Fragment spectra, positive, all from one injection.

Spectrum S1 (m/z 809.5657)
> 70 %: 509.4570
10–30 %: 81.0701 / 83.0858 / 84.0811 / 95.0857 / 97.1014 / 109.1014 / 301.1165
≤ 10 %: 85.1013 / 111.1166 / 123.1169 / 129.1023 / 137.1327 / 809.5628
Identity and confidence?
C41H82N2O11P+; most likely C41H81N2O11P as [M+H]+. No structure assigned. Class: Glycerophospholipids. Eluted at 5.4 min.
Candidates for C41H81N2O11P [M+H]+, with the chance of each: CCCCCCCCCCCCCCC(=O)OCC(COP(=O)(O)OCC(O)COC(=O)C(N)CCCCN)OC(=O)CCCCCCCCCCCCC (29%); CCCCCCCCCCCCCCC(=O)OC(COC(=O)CCCCCCCCCCCCC)COP(=O)(O)OCC(O)COC(=O)C(N)CCCCN (in silico) (13%); not listed (58%)
Peak formulas, by exact mass: 81.0701: C6H9+; 83.0858: C6H11+; 84.0811: C5H10N+; 85.1013: C6H13+; 95.0857: C7H11+; 97.1014: C7H13+; 109.1014: C8H13+; 111.1166: C8H15+; 123.1169: C9H15+; 129.1023: C6H13N2O+; 137.1327: C10H17+; 301.1165: C9H22N2O7P+; 509.4570: C32H61O4+; 809.5628: precursor

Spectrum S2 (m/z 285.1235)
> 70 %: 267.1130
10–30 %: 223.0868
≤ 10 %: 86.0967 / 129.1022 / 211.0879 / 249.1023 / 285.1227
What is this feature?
[M+H]+ of C16H16N2O3; a weak lead is Fusarindole D, O=C(CCC(O)CO)c1nccc2c1[nH]c1ccccc12 or something close to it. Class: Harmala alkaloids. Eluted at 2.5 min.
Candidates for C16H16N2O3 [M+H]+, with the chance of each: Fusarindole D, O=C(CCC(O)CO)c1nccc2c1[nH]c1ccccc12 (31%); Fusarindole E, O=C(c1nccc2c1[nH]c1ccccc12)C(O)CCCO (8%); CC(O)C(O)CC(=O)c1nccc2c1[nH]c1ccccc12 (in silico) (3%); not listed (58%)
Peak formulas, by exact mass: 223.0868: C14H11N2O+ (loss of C2H6O2); 249.1023: C16H13N2O+ (loss of 2 H2O); 267.1130: C16H15N2O2+ (loss of H2O); 285.1227: precursor

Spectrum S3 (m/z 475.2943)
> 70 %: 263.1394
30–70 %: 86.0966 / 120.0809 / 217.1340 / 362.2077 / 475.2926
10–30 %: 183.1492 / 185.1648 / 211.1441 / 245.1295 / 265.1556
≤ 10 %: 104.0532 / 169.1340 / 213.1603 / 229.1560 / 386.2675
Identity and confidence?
Ion formula probably C25H39N4O5+. Eluted at 3.0 min.
Peak formulas, by exact mass: 86.0966: C5H12N+; 120.0809: C8H10N+; 169.1340: C9H17N2O+; 183.1492: C10H19N2O+; 185.1648: C10H21N2O+; 211.1441: C11H19N2O2+; 213.1603: C11H21N2O2+; 217.1340: C13H17N2O+; 245.1295: C14H17N2O2+; 263.1394: C14H19N2O3+; 265.1556: C14H21N2O3+; 362.2077: C19H28N3O4+; 475.2926: precursor

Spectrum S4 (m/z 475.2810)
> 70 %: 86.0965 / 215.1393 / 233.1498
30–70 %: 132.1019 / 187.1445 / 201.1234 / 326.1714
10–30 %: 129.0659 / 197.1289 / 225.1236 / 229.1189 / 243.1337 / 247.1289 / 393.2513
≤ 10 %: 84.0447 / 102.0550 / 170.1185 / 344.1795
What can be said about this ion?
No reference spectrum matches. Tentative formulas, best first: C26H39N2O6+ (score 0.63, explains 86%). If C26H39N2O6+: main product ions: 247.1289 C10H19N2O5+, 243.1337 C11H19N2O4+, 233.1498 C10H21N2O4+, 229.1189 C10H17N2O4+, 225.1236 C11H17N2O3+, 215.1393 C10H19N2O3+, 201.1234 C9H17N2O3+, 197.1289 C10H17N2O2+, 187.1445 C9H19N2O2+, 170.1185 C9H16NO2+, 132.1019 C6H14NO2+, 129.0659 C5H9N2O2+, 102.0550 C4H8NO2+, 86.0965 C5H12N+, 84.0447 C4H6NO+. Eluted at 2.5 min.

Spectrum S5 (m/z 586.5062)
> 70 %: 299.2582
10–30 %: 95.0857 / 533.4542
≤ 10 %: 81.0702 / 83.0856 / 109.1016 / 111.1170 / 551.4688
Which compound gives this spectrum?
Ion formula probably C34H68NO6+. Eluted at 6.5 min.
Peak formulas, by exact mass: 81.0702: C6H9+; 83.0856: C6H11+; 95.0857: C7H11+; 109.1016: C8H13+; 111.1170: C8H15+; 299.2582: C18H35O3+; 551.4688: C34H63O5+ (loss of H2O + NH3)

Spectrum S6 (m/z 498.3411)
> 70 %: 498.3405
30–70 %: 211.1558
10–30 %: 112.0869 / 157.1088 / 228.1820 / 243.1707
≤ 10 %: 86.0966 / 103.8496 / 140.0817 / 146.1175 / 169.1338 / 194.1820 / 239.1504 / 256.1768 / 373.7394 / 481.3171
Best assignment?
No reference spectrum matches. No formula scored well. Small ions: 169.1338 C9H17N2O+, 157.1088 C6H13N4O+, 146.1175 C7H16NO2+, 140.0817 C6H10N3O+, 112.0869 C5H10N3+, 86.0966 C5H12N+. Eluted at 3.3 min.

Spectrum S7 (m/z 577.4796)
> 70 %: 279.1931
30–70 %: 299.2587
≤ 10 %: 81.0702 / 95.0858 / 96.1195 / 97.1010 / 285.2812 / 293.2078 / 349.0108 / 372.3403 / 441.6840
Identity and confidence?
Ion formula probably C34H66NaO5+. Another ion of the same compound would help confirm this. Eluted at 6.5 min.
Peak formulas, by exact mass: 81.0702: C6H9+; 95.0858: C7H11+; 97.1010: C7H13+; 279.1931: C15H28NaO3+; 299.2587: C18H35O3+

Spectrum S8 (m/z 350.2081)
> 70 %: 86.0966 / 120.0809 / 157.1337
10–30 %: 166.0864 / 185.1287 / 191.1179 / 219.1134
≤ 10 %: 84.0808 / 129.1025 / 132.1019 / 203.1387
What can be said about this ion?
[M+H]+ of C18H27N3O4; a weak lead is Ala-Leu-Phe, CC(C)CC(NC(=O)C(C)N)C(=O)NC(Cc1ccccc1)C(=O)O or something close to it. Class: Polypeptides. Eluted at 2.7 min.
Candidates for C18H27N3O4 [M+H]+, with the chance of each: Ala-Leu-Phe, CC(C)CC(NC(=O)C(C)N)C(=O)NC(Cc1ccccc1)C(=O)O (40%); Ala-Ile-Phe, CCC(C)C(NC(=O)C(C)N)C(=O)NC(Cc1ccccc1)C(=O)O (4%); Ala-Phe-Leu, CC(C)CC(NC(=O)C(Cc1ccccc1)NC(=O)C(C)N)C(=O)O (3%); not listed (53%)
Peak formulas, by exact mass: 84.0808: C5H10N+; 86.0966: C5H12N+; 120.0809: C8H10N+; 129.1025: C6H13N2O+; 132.1019: C6H14NO2+; 157.1337: C8H17N2O+; 166.0864: C9H12NO2+; 185.1287: C9H17N2O2+; 191.1179: C11H15N2O+; 203.1387: C9H19N2O3+; 219.1134: C12H15N2O2+

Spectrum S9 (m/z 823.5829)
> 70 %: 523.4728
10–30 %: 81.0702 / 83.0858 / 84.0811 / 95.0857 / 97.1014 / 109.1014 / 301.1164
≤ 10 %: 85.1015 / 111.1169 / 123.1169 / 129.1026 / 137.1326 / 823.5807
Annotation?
[M+H]+ of C42H83N2O11P; a weak lead is CCCCCCCCCCCCCCC(=O)OCC(COP(=O)(O)OCC(O)COC(=O)C(N)CCCCN)OC(=O)CCCCCCCCCCCCCC or something close to it. Class: Glycerophospholipids. Eluted at 5.4 min.
Candidates for C42H83N2O11P [M+H]+, with the chance of each: CCCCCCCCCCCCCCC(=O)OCC(COP(=O)(O)OCC(O)COC(=O)C(N)CCCCN)OC(=O)CCCCCCCCCCCCCC (32%); CC(C)CCCCCCCCCCCC(=O)OCC(COP(=O)(O)OCC(O)COC(=O)C(N)CCCCN)OC(=O)CCCCCCCCCCCC(C)C (in silico) (6%); not listed (62%)
Peak formulas, by exact mass: 81.0702: C6H9+; 83.0858: C6H11+; 84.0811: C5H10N+; 85.1015: C6H13+; 95.0857: C7H11+; 97.1014: C7H13+; 109.1014: C8H13+; 111.1169: C8H15+; 123.1169: C9H15+; 129.1026: C6H13N2O+; 137.1326: C10H17+; 301.1164: C9H22N2O7P+; 523.4728: C33H63O4+; 823.5807: precursor

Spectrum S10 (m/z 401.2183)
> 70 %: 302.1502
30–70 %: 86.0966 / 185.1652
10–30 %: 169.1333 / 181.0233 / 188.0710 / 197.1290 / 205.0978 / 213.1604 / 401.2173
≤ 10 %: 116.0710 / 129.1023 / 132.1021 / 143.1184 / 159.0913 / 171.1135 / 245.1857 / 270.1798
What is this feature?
[M+H]+ of C21H28N4O4; a weak lead is CC(C)C(N)C(=O)N1CCCC1C(=O)NC(Cc1c[nH]c2ccccc12)C(=O)O or something close to it. Class: Carboxylic acids and derivatives. Eluted at 2.6 min.
Candidates for C21H28N4O4 [M+H]+, with the chance of each: CC(C)C(N)C(=O)N1CCCC1C(=O)NC(Cc1c[nH]c2ccccc12)C(=O)O (64%); not listed (36%)
Peak formulas, by exact mass: 86.0966: C5H12N+; 116.0710: C5H10NO2+; 129.1023: C6H13N2O+; 132.1021: C6H14NO2+; 143.1184: C7H15N2O+; 159.0913: C10H11N2+; 169.1333: C9H17N2O+; 171.1135: C8H15N2O2+; 185.1652: C10H21N2O+; 188.0710: C11H10NO2+; 197.1290: C10H17N2O2+; 205.0978: C11H13N2O2+; 213.1604: C11H21N2O2+; 302.1502: C16H20N3O3+ (loss of C5H9NO); 401.2173: precursor

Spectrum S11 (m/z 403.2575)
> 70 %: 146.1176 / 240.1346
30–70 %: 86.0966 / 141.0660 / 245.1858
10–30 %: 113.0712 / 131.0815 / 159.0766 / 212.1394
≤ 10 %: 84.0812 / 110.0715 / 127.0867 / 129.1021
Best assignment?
Ion formula probably C18H35N4O6+. Eluted at 2.6 min.
Peak formulas, by exact mass: 84.0812: C5H10N+; 86.0966: C5H12N+; 110.0715: C5H8N3+; 113.0712: C5H9N2O+; 127.0867: C6H11N2O+; 129.1021: C6H13N2O+; 131.0815: C5H11N2O2+; 141.0660: C6H9N2O2+; 146.1176: C7H16NO2+; 159.0766: C6H11N2O3+; 212.1394: C10H18N3O2+; 240.1346: C11H18N3O3+; 245.1858: C12H25N2O3+

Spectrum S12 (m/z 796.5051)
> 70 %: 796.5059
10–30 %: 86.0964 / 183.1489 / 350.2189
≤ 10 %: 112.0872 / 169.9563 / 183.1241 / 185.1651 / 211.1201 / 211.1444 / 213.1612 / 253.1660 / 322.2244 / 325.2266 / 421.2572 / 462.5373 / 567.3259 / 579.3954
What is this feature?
C36H66N11O9+; most likely C36H65N11O9 as [M+H]+. No structure assigned. Class: Polypeptides. Eluted at 2.4 min.
Peak formulas, by exact mass: 86.0964: C5H12N+; 112.0872: C5H10N3+; 169.9563: CNO9+; 183.1241: C8H15N4O+; 183.1489: C10H19N2O+; 185.1651: C10H21N2O+; 211.1444: C11H19N2O2+; 253.1660: C12H21N4O2+; 322.2244: C16H28N5O2+; 567.3259: C25H43N8O7+; 796.5059: precursor

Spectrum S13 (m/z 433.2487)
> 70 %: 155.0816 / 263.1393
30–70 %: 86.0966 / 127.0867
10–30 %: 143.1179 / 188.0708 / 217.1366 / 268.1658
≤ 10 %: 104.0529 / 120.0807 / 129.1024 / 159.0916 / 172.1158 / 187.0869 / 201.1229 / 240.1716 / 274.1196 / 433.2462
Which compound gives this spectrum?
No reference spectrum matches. Tentative formulas, best first: C19H37N4O5S+ (score 0.08, explains 83%). Small ions: 159.0916 C10H11N2+, 155.0816 C7H11N2O2+, 143.1179 C7H15N2O+, 129.1024 C6H13N2O+, 127.0867 C6H11N2O+, 120.0807 C8H10N+, 86.0966 C5H12N+. Commonly read as 86.0966 (leucine or isoleucine immonium), though other structures fit. Eluted at 2.8 min.

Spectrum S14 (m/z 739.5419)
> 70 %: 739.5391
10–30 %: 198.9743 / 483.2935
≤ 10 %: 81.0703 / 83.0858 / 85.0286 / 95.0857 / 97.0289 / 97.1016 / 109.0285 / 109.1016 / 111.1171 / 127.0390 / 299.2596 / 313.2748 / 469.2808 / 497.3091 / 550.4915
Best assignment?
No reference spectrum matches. No formula scored well. Small ions: 127.0390 C6H7O3+, 111.1171 C8H15+, 109.1016 C8H13+, 109.0285 C6H5O2+, 97.1016 C7H13+, 97.0289 C5H5O2+, 95.0857 C7H11+, 85.0286 C4H5O2+, 83.0858 C6H11+, 81.0703 C6H9+. Eluted at 7.2 min.

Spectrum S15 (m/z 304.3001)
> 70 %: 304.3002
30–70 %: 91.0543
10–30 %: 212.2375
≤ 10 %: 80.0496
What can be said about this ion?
C21H38N+; most likely C21H38N as [M]+. No structure assigned. Class: Benzene and substituted derivatives. Eluted at 6.1 min.
Candidates for C21H38N [M]+, with the chance of each: Benzododecinium, CCCCCCCCCCCC[N+](C)(C)Cc1ccccc1 (30%); benzyl-dodecan-2-yl-dimethylazanium, CCCCCCCCCCC(C)[N+](C)(C)Cc1ccccc1 (5%); not listed (65%)
Peak formulas, by exact mass: 80.0496: C5H6N+; 91.0543: C7H7+; 212.2375: C14H30N+ (loss of C7H8); 304.3002: precursor

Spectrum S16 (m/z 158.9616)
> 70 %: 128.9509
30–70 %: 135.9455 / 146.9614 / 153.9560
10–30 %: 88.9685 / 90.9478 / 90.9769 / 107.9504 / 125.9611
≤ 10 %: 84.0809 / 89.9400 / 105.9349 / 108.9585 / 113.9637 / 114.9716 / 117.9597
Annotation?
Reads as inorganic or metal-containing ion. Eluted at 2.5 min.

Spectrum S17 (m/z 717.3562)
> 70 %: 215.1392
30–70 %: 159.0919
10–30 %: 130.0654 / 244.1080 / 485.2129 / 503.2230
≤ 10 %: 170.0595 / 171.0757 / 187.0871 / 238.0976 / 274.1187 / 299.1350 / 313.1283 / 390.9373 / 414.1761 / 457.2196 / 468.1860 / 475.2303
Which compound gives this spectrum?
C33H49N8O10+; most likely C33H48N8O10 as [M+H]+. No structure assigned. Class: Polypeptides. Eluted at 2.5 min.
Peak formulas, by exact mass: 130.0654: C9H8N+; 159.0919: C10H11N2+; 170.0595: C11H8NO+; 187.0871: C11H11N2O+; 215.1392: C10H19N2O3+; 238.0976: C14H12N3O+; 244.1080: C13H14N3O2+; 274.1187: C14H16N3O3+; 313.1283: C15H21O7+

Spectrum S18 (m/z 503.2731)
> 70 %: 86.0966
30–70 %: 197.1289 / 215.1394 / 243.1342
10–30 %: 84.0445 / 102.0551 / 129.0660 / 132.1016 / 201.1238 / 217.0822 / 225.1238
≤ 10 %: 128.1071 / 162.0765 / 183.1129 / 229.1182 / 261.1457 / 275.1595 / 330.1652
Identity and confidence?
[M+H]+ of C22H38N4O9; a weak lead is CC(C)CC(N)C(=O)NC(CCC(=O)O)C(=O)NC(CCC(=O)O)C(=O)NC(CC(C)C)C(=O)O or something close to it. Class: Polypeptides. Eluted at 2.5 min.
Candidates for C22H38N4O9 [M+H]+, with the chance of each: CC(C)CC(N)C(=O)NC(CCC(=O)O)C(=O)NC(CCC(=O)O)C(=O)NC(CC(C)C)C(=O)O (34%); not listed (66%)
Peak formulas, by exact mass: 84.0445: C4H6NO+; 86.0966: C5H12N+; 102.0551: C4H8NO2+; 128.1071: C7H14NO+; 129.0660: C5H9N2O2+; 132.1016: C6H14NO2+; 162.0765: C6H12NO4+; 183.1129: C9H15N2O2+; 197.1289: C10H17N2O2+; 201.1238: C9H17N2O3+; 215.1394: C10H19N2O3+; 217.0822: C8H13N2O5+; 225.1238: C11H17N2O3+; 229.1182: C10H17N2O4+; 243.1342: C11H19N2O4+; 261.1457: C11H21N2O5+; 275.1595: C12H23N2O5+; 330.1652: C14H24N3O6+

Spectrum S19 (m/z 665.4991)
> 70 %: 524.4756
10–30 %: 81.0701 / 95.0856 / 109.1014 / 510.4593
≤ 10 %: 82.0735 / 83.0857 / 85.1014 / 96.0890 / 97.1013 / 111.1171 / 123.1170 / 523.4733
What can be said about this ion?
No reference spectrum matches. No formula scored well. Small ions: 123.1170 C9H15+, 111.1171 C8H15+, 109.1014 C8H13+, 97.1013 C7H13+, 95.0856 C7H11+, 85.1014 C6H13+, 83.0857 C6H11+, 81.0701 C6H9+. Eluted at 5.7 min.

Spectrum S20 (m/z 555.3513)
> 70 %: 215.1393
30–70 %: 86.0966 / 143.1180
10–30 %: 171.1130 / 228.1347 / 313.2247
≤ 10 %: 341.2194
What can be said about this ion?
Ion formula probably C26H47N6O7+. Eluted at 2.9 min.
Peak formulas, by exact mass: 86.0966: C5H12N+; 143.1180: C7H15N2O+; 171.1130: C8H15N2O2+; 215.1393: C10H19N2O3+; 228.1347: C10H18N3O3+; 313.2247: C15H29N4O3+; 341.2194: C16H29N4O4+

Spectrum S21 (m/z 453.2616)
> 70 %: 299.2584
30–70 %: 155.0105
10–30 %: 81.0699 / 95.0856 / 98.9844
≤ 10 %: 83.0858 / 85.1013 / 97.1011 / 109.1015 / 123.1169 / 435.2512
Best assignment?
Ion formula probably C21H42O8P+. Class: Glycerophospholipids. Eluted at 4.8 min.
Peak formulas, by exact mass: 81.0699: C6H9+; 83.0858: C6H11+; 85.1013: C6H13+; 95.0856: C7H11+; 97.1011: C7H13+; 98.9844: H4O4P+; 109.1015: C8H13+; 123.1169: C9H15+; 155.0105: C3H8O5P+; 299.2584: C18H35O3+; 435.2512: C21H40O7P+ (loss of H2O)

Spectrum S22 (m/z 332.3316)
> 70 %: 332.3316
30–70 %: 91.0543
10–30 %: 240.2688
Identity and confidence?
[M]+ of C23H42N; a weak lead is Benzyl-dimethyl-tetradecylammonium, CCCCCCCCCCCCCC[N+](C)(C)Cc1ccccc1 or something close to it. Class: Benzene and substituted derivatives. Eluted at 6.5 min.
Candidates, with the chance of each: Benzyl-dimethyl-tetradecylammonium, CCCCCCCCCCCCCC[N+](C)(C)Cc1ccccc1 as [M]+ (63%); Piptamine(antibiotic), CCCCCCCCCCCCCCCN(C)Cc1ccccc1 as [M+H]+ (4%); N-benzyl-14-methylpentadecan-1-amine, CC(C)CCCCCCCCCCCCCNCc1ccccc1 as [M+H]+ (3%); not listed (30%)
Peak formulas, by exact mass: 91.0543: C7H7+; 240.2688: C16H34N+ (loss of C7H8); 332.3316: precursor

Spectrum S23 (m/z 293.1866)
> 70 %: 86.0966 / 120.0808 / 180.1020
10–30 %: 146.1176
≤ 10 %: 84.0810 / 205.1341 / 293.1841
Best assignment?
[M+H]+ of C16H24N2O3; a weak lead is COC(=O)C(Cc1ccccc1)NC(=O)C(N)CC(C)C or something close to it. Class: Carboxylic acids and derivatives. Eluted at 3.0 min.
Candidates for C16H24N2O3 [M+H]+, with the chance of each: COC(=O)C(Cc1ccccc1)NC(=O)C(N)CC(C)C (70%); not listed (30%)
Peak formulas, by exact mass: 84.0810: C5H10N+; 86.0966: C5H12N+; 120.0808: C8H10N+; 146.1176: C7H16NO2+; 180.1020: C10H14NO2+; 205.1341: C12H17N2O+ (loss of C4H8O2); 293.1841: precursor

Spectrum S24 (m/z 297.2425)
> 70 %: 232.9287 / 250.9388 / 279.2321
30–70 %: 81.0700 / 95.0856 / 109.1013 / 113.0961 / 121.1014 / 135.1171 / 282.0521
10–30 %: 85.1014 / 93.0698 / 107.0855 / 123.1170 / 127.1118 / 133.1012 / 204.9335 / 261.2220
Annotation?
The ion is C18H33O3+. Eluted at 4.4 min.
Peak formulas, by exact mass: 81.0700: C6H9+; 85.1014: C6H13+; 93.0698: C7H9+; 95.0856: C7H11+; 107.0855: C8H11+; 109.1013: C8H13+; 113.0961: C7H13O+; 121.1014: C9H13+; 123.1170: C9H15+; 127.1118: C8H15O+; 133.1012: C10H13+; 135.1171: C10H15+; 261.2220: C18H29O+ (loss of 2 H2O); 279.2321: C18H31O2+ (loss of H2O)

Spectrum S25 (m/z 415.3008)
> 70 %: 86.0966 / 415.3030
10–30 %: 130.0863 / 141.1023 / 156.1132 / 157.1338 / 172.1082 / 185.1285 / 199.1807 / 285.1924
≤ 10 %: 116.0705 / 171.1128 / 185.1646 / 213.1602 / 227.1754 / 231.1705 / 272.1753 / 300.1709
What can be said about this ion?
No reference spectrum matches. No formula scored well. Small ions: 172.1082 C7H14N3O2+, 171.1128 C8H15N2O2+, 157.1338 C8H17N2O+, 156.1132 C7H14N3O+, 141.1023 C7H13N2O+, 130.0863 C6H12NO2+, 116.0705 C5H10NO2+, 86.0966 C5H12N+. Commonly read as 86.0966 (leucine or isoleucine immonium), though other structures fit. Eluted at 2.6 min.

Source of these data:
Source: Bacillus subtilis
Acquired on: Q Exactive
Study design: Bacillus subtilis variants recovered before (pre-ST) and after (post-ST) coculture with the soil fungus Setophoma terrestris were profiled by LC-MS/MS. The study asks how the metabolome changed, notably lipopeptides, and what drives the gain of antifungal activity. Many runs here (Bsub4_N) are bioactivity-guided fractions.
Project: Bacillus-Fungus interaction IV
Tags: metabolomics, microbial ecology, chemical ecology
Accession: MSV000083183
